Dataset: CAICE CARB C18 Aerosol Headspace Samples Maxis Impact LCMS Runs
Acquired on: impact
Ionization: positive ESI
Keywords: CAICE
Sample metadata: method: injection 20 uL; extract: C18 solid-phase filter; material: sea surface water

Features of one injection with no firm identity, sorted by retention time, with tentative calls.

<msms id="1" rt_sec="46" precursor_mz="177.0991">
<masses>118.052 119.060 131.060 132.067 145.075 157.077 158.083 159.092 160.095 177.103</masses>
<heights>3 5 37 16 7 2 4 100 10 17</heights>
<ann>"" "C7H7N2+ loss of C3H6O" "C8H7N2+ loss of C2H6O" "" "C9H9N2+ loss of CH4O" "" "" "C10H11N2+ loss of H2O" "" "C10H13N2O+ precursor"</ann>
</msms>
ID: Ion C10H13N2O+, likely [M+H]+ of C10H12N2O; structure open.
Possible structures for C10H12N2O [M+H]+ (probability): 0.45 3-(1H-benzimidazol-2-yl)propan-1-ol, OCCCc1nc2ccccc2[nH]1; 0.55 other

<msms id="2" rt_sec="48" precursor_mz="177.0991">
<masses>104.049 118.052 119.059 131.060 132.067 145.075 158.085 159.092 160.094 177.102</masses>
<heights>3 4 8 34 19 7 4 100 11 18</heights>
<ann>"" "" "C7H7N2+ loss of C3H6O" "C8H7N2+ loss of C2H6O" "" "C9H9N2+ loss of CH4O" "" "C10H11N2+ loss of H2O" "" "C10H13N2O+ precursor"</ann>
</msms>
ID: Ion C10H13N2O+, likely [M+H]+ of C10H12N2O; structure open.
Possible structures for C10H12N2O [M+H]+ (probability): 0.45 3-(1H-benzimidazol-2-yl)propan-1-ol, OCCCc1nc2ccccc2[nH]1; 0.55 other

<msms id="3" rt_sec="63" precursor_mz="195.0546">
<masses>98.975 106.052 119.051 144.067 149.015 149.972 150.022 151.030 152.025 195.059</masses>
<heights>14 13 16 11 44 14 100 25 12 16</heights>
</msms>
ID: Mass differences fit C2H6O to 149.015. Tentative formulas, best first: C11H12ClO+, score 0.10.
